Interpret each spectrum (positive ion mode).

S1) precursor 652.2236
491.169: 4 <C28H27O8+>
490.171: 15 <C24H28NO10+>
243.121: 7
242.117: 63 <C15H16NO2+>
225.110: 14
224.107: 100 <C15H14NO+>
127.039: 2
105.034: 10 <C7H5O+>
Result: Ion formula probably C30H38NO15+. RT 2.7 min.

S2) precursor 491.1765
461.170: 9
359.145: 9
345.115: 28 <C15H21O9+>
285.128: 9
191.034: 22 <C10H7O4+>
184.068: 17
183.065: 100 <C9H11O4+>
151.041: 10
129.057: 12
85.027: 10 <C4H5O2+>
Result: The ion is C21H31O13+. A better scan would help confirm this. RT 2.3 min.

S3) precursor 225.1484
225.147: 86 <C13H21O3+ (precursor)>
207.137: 100 <C13H19O2+ loss of H2O>
189.130: 18
179.144: 30 <C12H19O+ loss of CH2O2>
159.971: 12
151.074: 13 <C9H11O2+ loss of C4H10O>
147.114: 18
135.118: 20 <C10H15+ loss of C3H6O3>
123.081: 13 <C8H11O+>
95.086: 18 <C7H11+>
Result: Likely formula C13H20O3 ([M+H]+, ion C13H21O3+). RT 2.2 min.

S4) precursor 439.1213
439.122: 100 <C18H24NaO11+ (precursor)>
437.218: 8
437.147: 2
354.090: 8
353.084: 43
335.077: 3
293.062: 3 <C12H14NaO7+>
293.036: 2
285.029: 2
151.039: 8 <C8H7O3+>
Result: Likely formula C18H24O11 ([M+Na]+, ion C18H24NaO11+). Likely class: Tannins. A better scan would help confirm this. RT 2.3 min.
Ranked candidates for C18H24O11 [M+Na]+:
COc1cc(C(=O)OCC2OC(OC(C)(C)C(=O)O)C(O)C(O)C2O)ccc1O (in silico): 0.17
none of these: 0.83

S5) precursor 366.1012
366.100: 47 <C17H20NO6S+ (precursor)>
332.156: 7
320.100: 8
245.080: 31 <C14H13O4+>
207.079: 7 <C15H11O+>
204.071: 9 <C8H14NO3S+>
203.070: 100 <C12H11O3+>
187.033: 12
175.040: 16 <C10H7O3+>
171.074: 6
Result: The ion is C17H20NO6S+. Likely class: Coumarins and derivatives. A better scan would help confirm this. RT 2.4 min.

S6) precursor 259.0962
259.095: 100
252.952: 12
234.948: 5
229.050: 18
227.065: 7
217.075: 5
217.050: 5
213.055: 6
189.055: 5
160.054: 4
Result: Ion formula probably C15H15O4+. RT 2.3 min.

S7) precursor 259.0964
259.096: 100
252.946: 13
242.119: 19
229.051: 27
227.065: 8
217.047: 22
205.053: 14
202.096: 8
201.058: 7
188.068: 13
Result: Ion formula probably C15H15O4+. RT 2.3 min.

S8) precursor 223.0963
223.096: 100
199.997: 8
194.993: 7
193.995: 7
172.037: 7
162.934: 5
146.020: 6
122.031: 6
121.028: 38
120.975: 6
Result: Ion formula probably C12H15O4+. RT 2.5 min.

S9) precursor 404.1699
390.091: 11
243.101: 9 <C15H15O3+>
242.117: 41 <C15H16NO2+>
241.093: 8
225.111: 17
224.106: 100 <C15H14NO+>
179.051: 6
167.069: 10 <C9H11O3+>
140.070: 12 <C7H10NO2+>
105.032: 23 <C7H5O+>
Result: Likely formula C21H25NO7 ([M+H]+, ion C21H26NO7+). RT 2.4 min.
Ranked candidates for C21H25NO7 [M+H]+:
O=C(NCC(OC1OC(CO)C(O)C(O)C1O)c1ccccc1)c1ccccc1: 0.08
O=C(NCCc1ccc(OC2OC(CO)C(O)C(O)C2O)cc1)c1ccccc1 (in silico): 0.03
none of these: 0.89

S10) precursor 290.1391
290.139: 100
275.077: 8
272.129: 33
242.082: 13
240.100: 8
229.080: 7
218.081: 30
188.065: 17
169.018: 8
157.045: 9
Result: The ion is C16H20NO4+. RT 2.1 min.

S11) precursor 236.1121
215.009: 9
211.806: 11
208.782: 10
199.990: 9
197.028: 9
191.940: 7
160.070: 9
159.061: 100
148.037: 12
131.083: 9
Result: The ion is C9H18NO6+. A better scan would help confirm this. Some main peaks are unassigned, so the spectrum may be mixed. RT 2.4 min.

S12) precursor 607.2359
607.238: 100 <C28H40NaO13+ (precursor)>
605.215: 3
447.113: 3
446.193: 3
445.183: 13 <C22H30NaO8+>
444.168: 4
231.097: 2 <C12H16NaO3+>
207.064: 3
205.025: 2
189.053: 5
Result: Ion formula probably C28H40NaO13+. RT 2.2 min.
Ranked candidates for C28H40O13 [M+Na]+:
COc1cc(CC(CO)C(COC2OC(CO)C(O)C(O)C2O)Cc2cc(OC)c(O)c(OC)c2)cc(OC)c1O: 0.20
COc1cc(CC(CO)C(CO)Cc2cc(OC)c(OC3OC(CO)C(O)C(O)C3O)c(OC)c2)cc(OC)c1O: 0.12
COc1cc(CCCO)cc(OC)c1OC(CO)Cc1cc(OC)c(OC2OC(CO)C(O)C(O)C2O)c(OC)c1: 0.10
none of these: 0.58

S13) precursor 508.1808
508.182: 100 <C24H30NO11+ (precursor)>
426.150: 11
425.140: 57 <C20H25O10+ loss of C4H5NO>
385.150: 31 <C18H25O9+>
260.128: 32 <C15H18NO3+>
243.117: 11 <C19H15+>
242.117: 59 <C15H16NO2+>
223.096: 55 <C12H15O4+>
188.069: 29 <C11H10NO2+>
121.026: 12
Result: Likely formula C24H29NO11 ([M+H]+, ion C24H30NO11+). A better scan would help confirm this. RT 2.5 min.

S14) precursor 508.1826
508.182: 85 <C24H30NO11+ (precursor)>
341.088: 12 <C15H17O9+>
261.128: 18
260.125: 48
243.121: 25
242.117: 100 <C15H16NO2+>
229.084: 20 <C14H13O3+>
210.090: 12 <C14H12NO+>
188.068: 33
175.042: 9
Result: Likely formula C24H29NO11 ([M+H]+, ion C24H30NO11+). A better scan would help confirm this. RT 2.1 min.

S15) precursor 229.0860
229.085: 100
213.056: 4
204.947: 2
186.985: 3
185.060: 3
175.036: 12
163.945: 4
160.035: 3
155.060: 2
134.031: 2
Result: Ion formula probably C14H13O3+. RT 2.2 min.

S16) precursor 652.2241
491.171: 4
490.170: 11 <C24H28NO10+>
243.122: 9
242.116: 57 <C15H16NO2+>
225.110: 20
224.107: 100 <C15H14NO+>
105.033: 10 <C7H5O+>
Result: Ion formula probably C30H38NO15+. RT 2.7 min.

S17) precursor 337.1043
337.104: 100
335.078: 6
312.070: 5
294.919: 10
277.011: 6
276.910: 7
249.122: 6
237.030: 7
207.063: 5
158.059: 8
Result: Ion formula probably C18H18NaO5+. A better scan would help confirm this. RT 2.6 min.

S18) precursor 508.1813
508.183: 100 <C24H30NO11+ (precursor)>
263.096: 4
261.134: 4
260.131: 34
243.122: 5
242.116: 24 <C15H16NO2+>
212.082: 3
210.091: 8 <C14H12NO+>
188.071: 15 <C11H10NO2+>
167.076: 3
Result: Likely formula C24H29NO11 ([M+H]+, ion C24H30NO11+). RT 2.5 min.

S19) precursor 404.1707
323.101: 2
280.078: 3
245.075: 4
242.116: 29 <C15H16NO2+>
225.111: 5
224.107: 100 <C15H14NO+>
212.241: 2
207.066: 3
105.033: 34 <C7H5O+>
95.010: 3
Result: [M+H]+ of C21H25NO7; a weak lead is O=C(NCC(OC1OC(CO)C(O)C(O)C1O)c1ccccc1)c1ccccc1 or something close to it. RT 2.7 min.
Ranked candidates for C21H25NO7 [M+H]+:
O=C(NCC(OC1OC(CO)C(O)C(O)C1O)c1ccccc1)c1ccccc1: 0.66
none of these: 0.34

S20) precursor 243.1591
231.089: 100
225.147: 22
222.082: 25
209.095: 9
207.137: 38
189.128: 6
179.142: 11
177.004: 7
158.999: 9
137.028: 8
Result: The ion is C13H23O4+. Another ion of the same compound would help confirm this. Some main peaks are unassigned, so the spectrum may be mixed. RT 2.2 min.

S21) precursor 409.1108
409.110: 100
370.090: 1
324.073: 7
323.073: 42
305.072: 2
263.050: 3 <C11H12NaO6+>
246.109: 2
190.051: 4
122.031: 2
121.026: 6 <C5H6NaO2+>
Result: Ion formula probably C17H22NaO10+. A better scan would help confirm this. RT 2.2 min.

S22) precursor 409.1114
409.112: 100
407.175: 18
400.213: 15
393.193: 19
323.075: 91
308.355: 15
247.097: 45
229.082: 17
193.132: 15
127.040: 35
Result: Ion formula probably C17H22NaO10+. A better scan would help confirm this. RT 2.2 min.

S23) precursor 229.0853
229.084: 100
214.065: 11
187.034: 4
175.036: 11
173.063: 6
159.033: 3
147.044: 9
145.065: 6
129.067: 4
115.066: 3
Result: Ion formula probably C14H13O3+. Possibly formed in the source. RT 2.7 min.

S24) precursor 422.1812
422.182: 100 <C21H28NO8+ (precursor)>
261.134: 17 <C12H21O6+>
260.129: 29 <C15H18NO3+>
259.195: 11
259.100: 22
243.119: 24
242.118: 95 <C15H16NO2+>
200.071: 20 <C12H10NO2+>
197.104: 10
188.069: 37
Result: Likely formula C21H27NO8 ([M+H]+, ion C21H28NO8+). Likely class: Quinolines and derivatives. A better scan would help confirm this. RT 2.5 min.

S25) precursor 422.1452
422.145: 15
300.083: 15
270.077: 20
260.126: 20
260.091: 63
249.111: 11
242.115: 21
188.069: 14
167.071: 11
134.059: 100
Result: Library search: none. No confident formula. Neutral losses: C6H10O5 to 260.091. RT 2.2 min.

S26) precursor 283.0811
266.073: 7
265.070: 22 <C13H13O6+ loss of H2O>
265.041: 2
145.047: 4
139.039: 9 <C7H7O3+>
127.034: 6
122.033: 6
121.027: 100 <C7H5O2+>
97.029: 3
81.035: 2
Result: Ion formula probably C13H15O7+. A better scan would help confirm this. RT 2.2 min.

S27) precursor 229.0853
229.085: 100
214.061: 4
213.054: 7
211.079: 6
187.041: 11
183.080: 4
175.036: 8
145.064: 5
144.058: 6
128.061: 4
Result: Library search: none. No confident formula. Neutral losses: CH2O2 to 183.080. RT 2.2 min.

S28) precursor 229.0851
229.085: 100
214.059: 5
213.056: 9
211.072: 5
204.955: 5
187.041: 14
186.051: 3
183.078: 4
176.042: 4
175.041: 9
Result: The ion is C14H13O3+. Possibly formed in the source. RT 2.7 min.

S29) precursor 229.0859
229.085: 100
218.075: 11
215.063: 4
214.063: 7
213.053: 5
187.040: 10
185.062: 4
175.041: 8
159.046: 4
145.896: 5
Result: The ion is C14H13O3+. RT 2.3 min.

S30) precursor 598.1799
598.172: 62 <C26H32NO15+ (precursor)>
437.132: 8
436.121: 43
337.104: 26 <C20H17O5+>
285.078: 8
275.077: 15
274.072: 100 <C14H12NO5+>
273.057: 13
259.044: 13 <C10H11O8+>
207.061: 8
Result: Likely formula C26H31NO15 ([M+H]+, ion C26H32NO15+). A better scan would help confirm this. RT 2.7 min.

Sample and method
Organism: Citrus sinensis
MS platform: maXis 4G
Preparation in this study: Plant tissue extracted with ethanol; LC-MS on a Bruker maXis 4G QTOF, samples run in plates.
Material: Roots
Hlb disease rating: 4
Health: Sick
Strain: Valencia
Genotype: rootstock: Swingle
Data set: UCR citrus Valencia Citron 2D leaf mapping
